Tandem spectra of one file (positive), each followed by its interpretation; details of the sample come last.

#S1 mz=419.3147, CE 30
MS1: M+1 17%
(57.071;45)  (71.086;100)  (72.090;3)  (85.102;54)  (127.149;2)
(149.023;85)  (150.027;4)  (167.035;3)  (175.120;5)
C26H43O4+; most likely C26H42O4 as [M+H]+. No structure assigned. The call may need more than this one scan. Eluted at 101 s.
Peak formulas, by exact mass: 149.023 C8H5O3+ | 85.102 C6H13+ | 71.086 C5H11+ | 57.071 C4H9+

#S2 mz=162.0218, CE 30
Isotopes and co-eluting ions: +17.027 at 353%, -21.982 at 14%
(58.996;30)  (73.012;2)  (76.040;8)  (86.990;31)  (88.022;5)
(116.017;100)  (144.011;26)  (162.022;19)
C5H8NO3S+; most likely C5H7NO3S as [M+H]+. No structure assigned. Likely class: Carboxylic acids and derivatives. Eluted at 102 s.
Peak formulas, by exact mass: 162.022 C5H8NO3S+ (precursor) | 144.011 C5H6NO2S+ loss of H2O | 116.017 C4H6NOS+ loss of CH2O2 | 88.022 C3H6NS+ loss of C2H2O3 | 86.990 C3H3OS+ loss of C2H5NO2 | 76.040 C2H6NO2+ loss of C3H2OS | 58.996 C2H3S+
Candidates for C5H7NO3S [M+H]+, with the chance of each: 0.14 2-(thiirane-2-carbonylamino)acetic acid, O=C(O)CNC(=O)C1CS1 | 0.05 2-(2-sulfanylidenepropanoylamino)acetic acid, CC(=S)C(=O)NCC(=O)O (in silico) | 0.81 not listed

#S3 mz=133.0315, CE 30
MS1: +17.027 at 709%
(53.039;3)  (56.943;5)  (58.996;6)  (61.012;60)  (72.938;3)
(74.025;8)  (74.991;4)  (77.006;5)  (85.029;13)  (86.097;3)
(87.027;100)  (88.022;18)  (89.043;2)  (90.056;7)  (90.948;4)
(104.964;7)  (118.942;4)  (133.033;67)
Composition C5H9O2S+; not identified further. This scan alone may not settle the call. Eluted at 102 s.
Peak formulas, by exact mass: 133.033 C5H9O2S+ (precursor) | 87.027 C4H7S+ loss of CH2O2 | 85.029 C4H5O2+ loss of CH4S | 77.006 C2H5OS+ loss of C3H4O | 74.991 C2H3OS+ loss of C3H6O | 61.012 C2H5S+ loss of C3H4O2 | 58.996 C2H3S+ loss of C3H6O2

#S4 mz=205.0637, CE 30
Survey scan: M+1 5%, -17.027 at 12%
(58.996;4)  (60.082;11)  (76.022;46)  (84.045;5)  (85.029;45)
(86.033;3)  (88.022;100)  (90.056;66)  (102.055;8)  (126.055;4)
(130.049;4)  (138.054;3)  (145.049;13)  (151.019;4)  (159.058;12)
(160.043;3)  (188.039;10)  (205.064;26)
Likely 2-(1,3-thiazolidine-4-carbonylamino)propanoic acid, CC(NC(=O)C1CSCN1)C(=O)O or a close isomer (C7H12N2O3S, [M+H]+). Likely class: Carboxylic acids and derivatives. Eluted at 103 s.
Peak formulas, by exact mass: 205.064 C7H13N2O3S+ (precursor) | 188.039 C7H10NO3S+ loss of NH3 | 159.058 C6H11N2OS+ loss of CH2O2 | 151.019 C3H7N2O3S+ loss of C4H6 | 126.055 C6H8NO2+ loss of CH5NOS | 102.055 C4H8NO2+ | 90.056 C3H8NO2+ | 88.022 C3H6NS+ | 85.029 C4H5O2+ | 84.045 C4H6NO+ | 76.022 C2H6NS+ | 60.082 C3H10N+ | 58.996 C2H3S+
Candidates for C7H12N2O3S [M+H]+, with the chance of each: 0.74 2-(1,3-thiazolidine-4-carbonylamino)propanoic acid, CC(NC(=O)C1CSCN1)C(=O)O | 0.26 not listed

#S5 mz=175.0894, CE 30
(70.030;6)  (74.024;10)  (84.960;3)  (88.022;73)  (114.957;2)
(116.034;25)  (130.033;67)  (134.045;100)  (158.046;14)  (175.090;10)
Tentative composition C7H15N2OS+. Eluted at 103 s.

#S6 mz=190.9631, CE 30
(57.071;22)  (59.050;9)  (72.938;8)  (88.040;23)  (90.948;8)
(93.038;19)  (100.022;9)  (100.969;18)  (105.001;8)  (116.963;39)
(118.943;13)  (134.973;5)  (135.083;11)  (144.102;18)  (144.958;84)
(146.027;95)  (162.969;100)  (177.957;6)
Probably not a sample metabolite as such: iron adduct ion, FeC4H7O5+. Eluted at 103 s.

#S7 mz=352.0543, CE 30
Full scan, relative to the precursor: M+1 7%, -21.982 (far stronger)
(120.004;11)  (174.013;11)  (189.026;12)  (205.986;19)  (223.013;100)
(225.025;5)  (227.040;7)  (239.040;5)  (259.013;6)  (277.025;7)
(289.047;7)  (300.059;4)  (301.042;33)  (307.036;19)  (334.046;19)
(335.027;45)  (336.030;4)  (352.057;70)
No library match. No confident formula. Mass differences fit H2O to 334.046, CH3NO to 307.036, C5H7NO3 to 223.013. Eluted at 103 s.

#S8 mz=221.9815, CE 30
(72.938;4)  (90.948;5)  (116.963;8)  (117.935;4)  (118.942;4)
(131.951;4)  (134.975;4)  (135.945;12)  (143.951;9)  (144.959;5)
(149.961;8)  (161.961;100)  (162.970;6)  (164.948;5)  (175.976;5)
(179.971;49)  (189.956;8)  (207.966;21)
Likely inorganic or metal-containing ion. Eluted at 103 s.

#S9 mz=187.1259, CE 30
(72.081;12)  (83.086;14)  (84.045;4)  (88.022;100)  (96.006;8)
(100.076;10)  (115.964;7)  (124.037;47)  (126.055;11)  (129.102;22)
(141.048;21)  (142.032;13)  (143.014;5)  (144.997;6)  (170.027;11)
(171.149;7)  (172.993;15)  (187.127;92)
Tentative composition C9H19N2S+. This scan alone may not settle the call. Eluted at 104 s.

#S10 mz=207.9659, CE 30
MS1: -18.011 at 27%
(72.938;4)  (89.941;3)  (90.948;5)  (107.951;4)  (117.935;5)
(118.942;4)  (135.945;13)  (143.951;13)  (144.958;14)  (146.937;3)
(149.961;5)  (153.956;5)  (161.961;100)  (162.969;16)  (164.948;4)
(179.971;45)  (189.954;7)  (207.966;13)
Likely inorganic or metal-containing ion. Eluted at 104 s.

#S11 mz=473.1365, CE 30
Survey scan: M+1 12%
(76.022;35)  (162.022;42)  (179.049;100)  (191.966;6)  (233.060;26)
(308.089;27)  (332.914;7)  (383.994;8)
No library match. Ranked ion formulas (unconfirmed): C23H25N2O7S+, score 0.53. If right, neutral C23H24N2O7S, [M+H]+. Eluted at 105 s.

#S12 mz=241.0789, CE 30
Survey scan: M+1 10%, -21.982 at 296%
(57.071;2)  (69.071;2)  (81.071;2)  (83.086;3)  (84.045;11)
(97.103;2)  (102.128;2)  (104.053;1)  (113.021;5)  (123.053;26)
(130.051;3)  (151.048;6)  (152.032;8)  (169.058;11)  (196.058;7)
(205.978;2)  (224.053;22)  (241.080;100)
Tentatively N-lactoylglutamine, CC(O)C(=O)NC(CCC(N)=O)C(=O)O (C8H14N2O5, [M+Na]+). Likely class: Carboxylic acids and derivatives. Eluted at 105 s.
Peak formulas, by exact mass: 241.080 C8H14N2NaO5+ (precursor) | 196.058 C7H11NNaO4+ loss of CH3NO | 152.032 C5H7NNaO3+ loss of C3H7NO2 | 151.048 C5H8N2NaO2+ loss of C3H6O3 | 130.051 C5H8NO3+ | 123.053 C4H8N2NaO+ | 113.021 C3H6NaO3+ | 84.045 C4H6NO+ | 83.086 C6H11+ | 81.071 C6H9+ | 69.071 C5H9+ | 57.071 C4H9+
Candidates for C8H14N2O5 [M+Na]+, with the chance of each: 0.66 N-lactoylglutamine, CC(O)C(=O)NC(CCC(N)=O)C(=O)O | 0.34 not listed

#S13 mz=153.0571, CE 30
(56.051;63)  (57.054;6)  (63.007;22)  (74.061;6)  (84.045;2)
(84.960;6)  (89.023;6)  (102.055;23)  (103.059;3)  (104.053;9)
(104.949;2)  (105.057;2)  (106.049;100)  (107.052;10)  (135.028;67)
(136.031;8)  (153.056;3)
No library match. No confident formula. Low-mass fragments fit 74.061 C3H8NO+. Eluted at 105 s.

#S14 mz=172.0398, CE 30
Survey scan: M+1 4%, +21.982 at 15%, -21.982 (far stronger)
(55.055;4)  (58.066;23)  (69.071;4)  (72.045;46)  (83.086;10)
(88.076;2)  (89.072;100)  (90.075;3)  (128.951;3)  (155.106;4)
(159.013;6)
Composition C5H11NNaO2S+; not identified further. This ion alone may not settle the call. Eluted at 105 s.

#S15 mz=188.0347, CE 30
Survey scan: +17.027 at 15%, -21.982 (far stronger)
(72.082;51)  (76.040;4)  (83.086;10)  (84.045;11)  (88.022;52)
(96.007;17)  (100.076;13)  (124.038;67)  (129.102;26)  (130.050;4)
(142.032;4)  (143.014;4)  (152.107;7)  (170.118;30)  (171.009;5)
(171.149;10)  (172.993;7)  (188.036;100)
Tentatively Methionine sulfoxide, C[S+]([O-])CCC(N)C(=O)O (C5H11NO3S, [M+Na]+). Eluted at 106 s.
Peak formulas, by exact mass: 188.036 C5H11NNaO3S+ (precursor) | 171.009 C5H8NaO3S+ loss of NH3 | 143.014 C4H8NaO2S+ loss of CH3NO | 130.050 C5H8NO3+ loss of H3NaS | 124.038 C4H7NNaO2+ loss of CH4OS | 100.076 C5H10NO+ loss of HNaO2S | 96.007 C2H3NNaO2+ loss of C3H8OS | 88.022 C3H6NS+ | 84.045 C4H6NO+ | 76.040 C2H6NO2+ | 72.082 C4H10N+
Candidates for C5H11NO3S [M+Na]+, with the chance of each: 0.65 Methionine sulfoxide, C[S+]([O-])CCC(N)C(=O)O | 0.35 not listed

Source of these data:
Organism or sample type: Homo sapiens
Acquired on: Agilent 6545 QTOF
Preparation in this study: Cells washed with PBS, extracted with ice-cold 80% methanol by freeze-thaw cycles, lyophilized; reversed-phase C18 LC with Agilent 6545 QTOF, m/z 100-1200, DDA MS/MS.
Extract: 80% methanol
Material: breast cancer cells
Genotype: KDM2B knockdown (shKDM2B)
Strain: MDA-MB-231
Sample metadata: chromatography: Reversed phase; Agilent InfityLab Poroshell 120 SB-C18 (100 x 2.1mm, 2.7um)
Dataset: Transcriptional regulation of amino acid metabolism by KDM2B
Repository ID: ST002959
